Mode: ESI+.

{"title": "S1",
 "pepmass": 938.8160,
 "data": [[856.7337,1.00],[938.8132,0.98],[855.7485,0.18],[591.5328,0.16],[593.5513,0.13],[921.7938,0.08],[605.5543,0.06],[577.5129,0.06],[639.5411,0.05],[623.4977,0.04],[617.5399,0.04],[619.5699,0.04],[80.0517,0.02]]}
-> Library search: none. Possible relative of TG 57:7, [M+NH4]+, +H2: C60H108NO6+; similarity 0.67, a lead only. No confident formula. Observed at 637 s.

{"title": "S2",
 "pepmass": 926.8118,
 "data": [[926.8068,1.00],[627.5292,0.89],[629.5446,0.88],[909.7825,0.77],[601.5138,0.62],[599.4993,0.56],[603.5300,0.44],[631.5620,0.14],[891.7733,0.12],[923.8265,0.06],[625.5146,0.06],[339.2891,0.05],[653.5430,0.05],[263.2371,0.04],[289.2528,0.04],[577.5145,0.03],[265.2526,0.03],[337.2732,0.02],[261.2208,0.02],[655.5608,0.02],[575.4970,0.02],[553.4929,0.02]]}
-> Ion formula probably C59H106NO6+. What was isolated is the M+2 isotope of that ion. Observed at 632 s.

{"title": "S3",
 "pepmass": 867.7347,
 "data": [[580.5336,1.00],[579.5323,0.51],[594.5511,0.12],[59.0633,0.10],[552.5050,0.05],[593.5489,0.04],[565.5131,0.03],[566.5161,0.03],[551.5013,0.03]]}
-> Ion formula probably C56H99O6+. Observed at 694 s.

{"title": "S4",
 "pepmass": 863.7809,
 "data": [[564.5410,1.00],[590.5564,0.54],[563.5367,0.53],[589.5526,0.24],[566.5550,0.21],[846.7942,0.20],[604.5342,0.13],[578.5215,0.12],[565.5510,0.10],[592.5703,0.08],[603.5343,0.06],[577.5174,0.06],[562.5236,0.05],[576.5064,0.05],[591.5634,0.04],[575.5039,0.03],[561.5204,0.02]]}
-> Ion formula probably C53H103N2O6+. This ion alone may not settle the call. Observed at 662 s.
Assigned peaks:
- 562.5236 C36H68NO3+
- 563.5367 C37H71O3+
- 566.5550 C36H72NO3+
- 590.5564 C38H72NO3+
- 592.5703 C38H74NO3+
- 604.5342 C38H70NO4+

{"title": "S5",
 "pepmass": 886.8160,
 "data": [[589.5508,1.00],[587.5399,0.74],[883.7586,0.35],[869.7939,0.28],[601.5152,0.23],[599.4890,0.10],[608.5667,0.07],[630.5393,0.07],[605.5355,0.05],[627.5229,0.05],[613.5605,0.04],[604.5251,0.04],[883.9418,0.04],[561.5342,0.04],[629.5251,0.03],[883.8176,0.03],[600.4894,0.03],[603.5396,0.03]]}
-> Ion formula C57H108NO5+; adduct and structure open. This scan alone may not settle the call. Observed at 652 s.

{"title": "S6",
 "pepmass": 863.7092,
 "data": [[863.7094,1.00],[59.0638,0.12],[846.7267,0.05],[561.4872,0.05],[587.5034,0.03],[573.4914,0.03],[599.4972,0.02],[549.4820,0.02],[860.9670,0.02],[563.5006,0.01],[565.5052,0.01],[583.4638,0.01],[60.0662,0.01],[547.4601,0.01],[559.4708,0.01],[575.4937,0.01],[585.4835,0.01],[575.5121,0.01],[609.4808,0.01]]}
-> Ion formula probably C56H95O6+. This ion alone may not settle the call. Observed at 608 s.

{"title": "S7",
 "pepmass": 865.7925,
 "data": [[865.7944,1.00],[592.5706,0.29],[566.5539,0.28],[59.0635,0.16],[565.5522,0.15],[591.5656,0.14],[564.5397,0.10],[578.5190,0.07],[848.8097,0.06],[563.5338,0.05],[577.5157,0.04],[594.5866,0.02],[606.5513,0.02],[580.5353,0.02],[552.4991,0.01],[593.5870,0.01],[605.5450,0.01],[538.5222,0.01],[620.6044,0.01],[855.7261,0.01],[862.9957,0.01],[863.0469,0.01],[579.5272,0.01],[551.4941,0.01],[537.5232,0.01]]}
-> Ion formula probably C53H105N2O6+. This ion alone may not settle the call. Observed at 674 s.
Assigned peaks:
- 552.4991 C34H66NO4+
- 564.5397 C36H70NO3+
- 566.5539 C36H72NO3+
- 577.5157 C32H69N2O6+
- 578.5190 C36H68NO4+
- 580.5353 C36H70NO4+
- 592.5706 C38H74NO3+
- 593.5870 C39H77O3+
- 594.5866 C38H76NO3+
- 605.5450 C34H73N2O6+
- 606.5513 C38H72NO4+
- 865.7944 precursor

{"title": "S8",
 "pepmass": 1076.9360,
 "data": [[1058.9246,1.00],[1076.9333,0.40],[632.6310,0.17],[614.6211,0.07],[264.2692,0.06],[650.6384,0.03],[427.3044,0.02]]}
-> Ion formula C66H126NO9+; adduct and structure open. Observed at 609 s.

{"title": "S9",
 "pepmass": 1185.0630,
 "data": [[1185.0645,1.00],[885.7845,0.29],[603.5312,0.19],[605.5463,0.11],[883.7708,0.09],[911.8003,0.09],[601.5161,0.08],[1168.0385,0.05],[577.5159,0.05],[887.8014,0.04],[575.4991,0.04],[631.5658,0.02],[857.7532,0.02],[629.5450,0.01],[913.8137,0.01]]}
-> Ion formula probably C75H140NO8+. What was isolated is the M+2 isotope of that ion. Observed at 701 s.

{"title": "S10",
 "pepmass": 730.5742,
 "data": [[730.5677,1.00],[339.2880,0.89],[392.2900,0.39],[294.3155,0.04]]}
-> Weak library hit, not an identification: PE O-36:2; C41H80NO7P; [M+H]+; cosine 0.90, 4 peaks. Formula candidates: C41H81NO7P+, score 0.43. Observed at 648 s.

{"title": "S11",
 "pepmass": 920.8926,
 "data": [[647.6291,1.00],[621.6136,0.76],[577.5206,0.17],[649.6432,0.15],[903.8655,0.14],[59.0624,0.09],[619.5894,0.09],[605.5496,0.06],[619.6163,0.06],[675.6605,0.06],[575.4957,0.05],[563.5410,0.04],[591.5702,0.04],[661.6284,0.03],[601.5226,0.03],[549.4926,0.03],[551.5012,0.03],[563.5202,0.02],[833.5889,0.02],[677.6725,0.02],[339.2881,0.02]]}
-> Ion formula C59H118NO5+; adduct and structure open. This scan alone may not settle the call. Observed at 713 s.

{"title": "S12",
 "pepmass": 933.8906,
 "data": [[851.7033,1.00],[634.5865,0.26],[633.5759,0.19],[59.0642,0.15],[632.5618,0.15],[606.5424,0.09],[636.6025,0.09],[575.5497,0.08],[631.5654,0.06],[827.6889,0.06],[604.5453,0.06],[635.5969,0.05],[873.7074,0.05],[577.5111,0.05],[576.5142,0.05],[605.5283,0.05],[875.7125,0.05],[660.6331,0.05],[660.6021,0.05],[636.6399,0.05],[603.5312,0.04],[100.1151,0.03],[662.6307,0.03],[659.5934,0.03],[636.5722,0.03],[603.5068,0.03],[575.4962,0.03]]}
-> Ion formula probably C59H117N2O5+. This ion alone may not settle the call. Observed at 695 s.

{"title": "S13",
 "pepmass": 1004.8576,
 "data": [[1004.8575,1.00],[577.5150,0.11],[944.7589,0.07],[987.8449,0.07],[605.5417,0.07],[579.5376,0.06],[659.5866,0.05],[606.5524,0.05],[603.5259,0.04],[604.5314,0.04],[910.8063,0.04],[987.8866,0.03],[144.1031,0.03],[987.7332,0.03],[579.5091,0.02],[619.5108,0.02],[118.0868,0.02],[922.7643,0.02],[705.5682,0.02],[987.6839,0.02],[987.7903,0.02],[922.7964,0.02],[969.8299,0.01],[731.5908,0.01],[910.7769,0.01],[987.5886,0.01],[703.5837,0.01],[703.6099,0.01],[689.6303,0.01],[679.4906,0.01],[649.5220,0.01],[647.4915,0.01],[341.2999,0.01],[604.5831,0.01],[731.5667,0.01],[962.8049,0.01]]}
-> Ion formula probably C65H114NO6+. Observed at 652 s.
Assigned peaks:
- 579.5376 C37H71O4+
- 603.5259 C38H69NO4+•
- 604.5314 C38H70NO4+
- 604.5831 C43H74N+
- 605.5417 C38H71NO4+•
- 619.5108 C42H67O3+
- 649.5220 C43H69O4+
- 659.5866 C42H77NO4+•
- 679.4906 C43H67O6+
- 703.5837 C44H79O6+
- 705.5682 C46H75NO4+•
- 731.5908 C48H77NO4+•
- 910.8063 C62H104NO3+ (loss of C3H10O3)
- 922.7964 C63H104NO3+ (loss of C2H10O3)
- 969.8299 C65H109O5+ (loss of H2O + NH3)
- 987.8449 C65H111O6+ (loss of NH3)
- 1004.8575 precursor

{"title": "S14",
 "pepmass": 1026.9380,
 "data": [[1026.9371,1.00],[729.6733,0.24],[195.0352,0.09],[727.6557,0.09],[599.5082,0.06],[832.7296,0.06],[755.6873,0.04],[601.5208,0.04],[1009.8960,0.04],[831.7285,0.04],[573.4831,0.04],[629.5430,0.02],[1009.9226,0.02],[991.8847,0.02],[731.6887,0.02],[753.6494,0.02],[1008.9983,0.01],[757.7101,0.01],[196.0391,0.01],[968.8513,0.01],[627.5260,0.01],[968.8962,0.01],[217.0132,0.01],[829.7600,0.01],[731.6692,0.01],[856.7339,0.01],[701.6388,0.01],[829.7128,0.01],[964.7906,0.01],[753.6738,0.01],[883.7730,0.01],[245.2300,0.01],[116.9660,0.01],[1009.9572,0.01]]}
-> Ion formula probably C66H124NO6+. Observed at 698 s.
Assigned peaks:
- 599.5082 C39H67O4+
- 601.5208 C39H69O4+
- 729.6733 C48H89O4+
- 731.6887 C48H91O4+
- 755.6873 C50H91O4+
- 757.7101 C50H93O4+
- 829.7600 C54H101O5+
- 831.7285 C52H97NO6+•
- 968.8962 C63H118NO5+ (loss of C3H6O)
- 1009.9226 C66H121O6+ (loss of NH3)
- 1026.9371 precursor

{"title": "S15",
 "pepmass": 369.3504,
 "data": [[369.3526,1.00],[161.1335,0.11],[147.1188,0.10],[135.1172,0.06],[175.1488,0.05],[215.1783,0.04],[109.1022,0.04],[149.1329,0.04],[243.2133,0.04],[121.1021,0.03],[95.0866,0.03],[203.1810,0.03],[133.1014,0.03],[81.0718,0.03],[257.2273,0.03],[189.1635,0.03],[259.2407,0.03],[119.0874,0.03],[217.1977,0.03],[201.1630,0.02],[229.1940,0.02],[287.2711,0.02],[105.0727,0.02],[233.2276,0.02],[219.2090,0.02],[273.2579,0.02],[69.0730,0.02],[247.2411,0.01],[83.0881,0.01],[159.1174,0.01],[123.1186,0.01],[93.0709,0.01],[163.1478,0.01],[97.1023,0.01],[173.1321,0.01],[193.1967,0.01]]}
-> [M+H-H2O]+ of C27H46O; a weak lead is Cholesterol, CC(C)CCCC(C)C1CCC2C3CC=C4CC(O)CCC4(C)C3CCC12C or something close to it. Observed at 676 s.
Possible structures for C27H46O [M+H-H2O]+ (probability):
- 0.45 Cholesterol, CC(C)CCCC(C)C1CCC2C3CC=C4CC(O)CCC4(C)C3CCC12C
- 0.55 something else
Assigned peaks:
- 93.0709 C7H9+
- 95.0866 C7H11+
- 97.1023 C7H13+
- 109.1022 C8H13+
- 121.1021 C9H13+
- 133.1014 C10H13+
- 135.1172 C10H15+
- 149.1329 C11H17+
- 159.1174 C12H15+
- 161.1335 C12H17+
- 163.1478 C12H19+
- 173.1321 C13H17+
- 175.1488 C13H19+
- 189.1635 C14H21+
- 193.1967 C14H25+
- 201.1630 C15H21+
- 203.1810 C15H23+
- 215.1783 C16H23+
- 229.1940 C17H25+
- 233.2276 C17H29+
- 247.2411 C18H31+
- 257.2273 C19H29+
- 259.2407 C19H31+
- 273.2579 C20H33+ (loss of C7H12)
- 369.3526 precursor

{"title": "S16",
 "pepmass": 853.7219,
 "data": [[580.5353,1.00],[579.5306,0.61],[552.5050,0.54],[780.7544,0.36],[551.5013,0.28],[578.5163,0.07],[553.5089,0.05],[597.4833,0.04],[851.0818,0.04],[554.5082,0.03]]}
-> Ion formula C53H98NaO6+; adduct and structure open. This ion alone may not settle the call. Observed at 679 s.

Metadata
Source: Mus musculus
Genotype: db/m control
Method: positive ion mode
Health: control
Material: Sciatic Nerve
Dataset: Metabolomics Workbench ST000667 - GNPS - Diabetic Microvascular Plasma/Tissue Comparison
